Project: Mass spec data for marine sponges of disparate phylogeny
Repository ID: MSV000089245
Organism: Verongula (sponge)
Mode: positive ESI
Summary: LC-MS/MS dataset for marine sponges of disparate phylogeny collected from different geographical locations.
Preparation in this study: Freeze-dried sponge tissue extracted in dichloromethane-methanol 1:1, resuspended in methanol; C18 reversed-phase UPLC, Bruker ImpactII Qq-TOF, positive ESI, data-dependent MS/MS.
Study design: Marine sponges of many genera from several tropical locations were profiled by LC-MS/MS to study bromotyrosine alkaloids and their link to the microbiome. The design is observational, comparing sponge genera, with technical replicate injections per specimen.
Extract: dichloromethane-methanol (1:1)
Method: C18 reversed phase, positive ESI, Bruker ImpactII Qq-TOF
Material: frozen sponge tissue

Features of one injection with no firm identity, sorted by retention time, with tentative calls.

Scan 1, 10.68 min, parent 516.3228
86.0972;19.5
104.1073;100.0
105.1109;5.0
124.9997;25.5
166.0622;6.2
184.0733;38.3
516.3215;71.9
Ranked ion formulas (unconfirmed): C30H47NO4P+ 0.67. The first would be C30H46NO4P as [M+H]+. Under C30H47NO4P+: main product ions: 184.0733 C5H15NO4P+, 166.0622 C5H13NO3P+, 124.9997 C2H6O4P+, 104.1073 C5H14NO+, 86.0972 C5H12N+.

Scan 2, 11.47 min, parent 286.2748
71.0860;2.8 = C5H11+
81.0704;3.6 = C6H9+
85.1019;3.9 = C6H13+
95.0859;6.9 = C7H11+
109.1020;3.3 = C8H13+
268.2627;7.9 = C17H34NO+ (loss of H2O)
269.2476;14.8 = C17H33O2+ (loss of NH3)
286.2742;100.0 = C17H36NO2+ precursor
Likely Pentadecanoyl Ethanolamide, CCCCCCCCCCCCCCC(=O)NCCO or a close isomer (C17H35NO2, [M+H]+). Estimated probability 0.84.
Chance of each structure for C17H35NO2 [M+H]+: 13% Pentadecanoyl Ethanolamide, CCCCCCCCCCCCCCC(=O)NCCO; 87% other

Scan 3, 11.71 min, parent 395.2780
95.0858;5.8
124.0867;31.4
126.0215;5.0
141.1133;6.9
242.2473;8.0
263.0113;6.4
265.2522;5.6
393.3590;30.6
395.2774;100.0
Low-mass fragments fit 141.1133 C6H13N4+, 124.0867 C6H10N3+, 95.0858 C7H11+.

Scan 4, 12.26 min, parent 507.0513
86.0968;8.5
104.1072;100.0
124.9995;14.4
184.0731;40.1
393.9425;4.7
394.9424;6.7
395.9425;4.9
Low-mass fragments fit 104.1072 C5H14NO+, 86.0968 C5H12N+. Often a marker: 104.1072 (choline); isomers are possible.

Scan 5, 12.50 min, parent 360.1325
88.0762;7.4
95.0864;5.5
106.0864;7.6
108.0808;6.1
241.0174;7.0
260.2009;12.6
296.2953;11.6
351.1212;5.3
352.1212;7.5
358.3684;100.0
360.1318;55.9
Low-mass fragments fit 108.0808 C7H10N+, 106.0864 C4H12NO2+, 95.0864 C7H11+, 88.0762 C4H10NO+.

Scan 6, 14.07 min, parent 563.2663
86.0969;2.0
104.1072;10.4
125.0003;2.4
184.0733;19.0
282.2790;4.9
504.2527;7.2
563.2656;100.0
Low-mass fragments fit 104.1072 C5H14NO+, 86.0969 C5H12N+. Often a marker: 104.1072 (choline); isomers are possible.

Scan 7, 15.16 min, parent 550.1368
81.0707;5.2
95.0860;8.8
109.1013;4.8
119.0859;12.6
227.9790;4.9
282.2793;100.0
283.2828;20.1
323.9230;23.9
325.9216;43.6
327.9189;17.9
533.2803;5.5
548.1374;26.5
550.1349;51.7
Low-mass fragments fit 119.0859 C9H11+, 95.0860 C7H11+, 81.0707 C6H9+.

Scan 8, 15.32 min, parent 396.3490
86.0969;59.2 = C5H12N+
95.0864;5.1 = C7H11+
132.1021;100.0 = C6H14NO2+
133.1050;6.7
350.3429;4.6 = C23H44NO+ (loss of CH2O2)
396.3468;21.6 = C24H46NO3+ precursor
Likely formula C24H45NO3 ([M+H]+, ion C24H46NO3+). Estimated probability 0.99.

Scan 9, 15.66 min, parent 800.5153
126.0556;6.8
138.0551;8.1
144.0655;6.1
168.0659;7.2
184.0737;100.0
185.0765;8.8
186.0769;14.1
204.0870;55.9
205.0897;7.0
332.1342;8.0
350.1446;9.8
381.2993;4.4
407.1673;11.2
Low-mass fragments fit 144.0655 C6H10NO3+, 126.0556 C6H8NO2+.

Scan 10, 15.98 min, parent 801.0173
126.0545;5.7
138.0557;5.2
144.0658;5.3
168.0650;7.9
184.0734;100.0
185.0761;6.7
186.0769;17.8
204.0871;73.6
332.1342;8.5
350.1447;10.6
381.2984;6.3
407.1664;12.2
Low-mass fragments fit 144.0658 C6H10NO3+, 138.0557 C7H8NO2+.

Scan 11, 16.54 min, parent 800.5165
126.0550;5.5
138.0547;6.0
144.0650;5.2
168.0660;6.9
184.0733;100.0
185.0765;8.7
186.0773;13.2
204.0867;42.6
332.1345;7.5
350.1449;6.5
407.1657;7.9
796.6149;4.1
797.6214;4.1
Low-mass fragments fit 168.0660 C8H10NO3+, 144.0650 C6H10NO3+.

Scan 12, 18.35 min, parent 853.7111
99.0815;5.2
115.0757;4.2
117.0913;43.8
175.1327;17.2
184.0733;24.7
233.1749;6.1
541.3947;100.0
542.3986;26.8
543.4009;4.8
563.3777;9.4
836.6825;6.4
Low-mass fragments fit 117.0913 C6H13O2+, 99.0815 C6H11O+.

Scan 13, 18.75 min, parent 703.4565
119.0858;9.2 = C9H11+
336.9475;5.4
703.4534;100.0 = C42H64NaO7+ precursor
Best ion formula, uncertain: C42H64NaO7+. This ion alone may not settle the call. Estimated probability 0.71.

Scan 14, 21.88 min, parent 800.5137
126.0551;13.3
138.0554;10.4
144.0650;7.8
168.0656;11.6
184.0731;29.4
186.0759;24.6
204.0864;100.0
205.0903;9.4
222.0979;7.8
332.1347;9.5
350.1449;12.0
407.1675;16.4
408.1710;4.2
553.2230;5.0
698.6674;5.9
Low-mass fragments fit 144.0650 C6H10NO3+, 138.0554 C7H8NO2+.
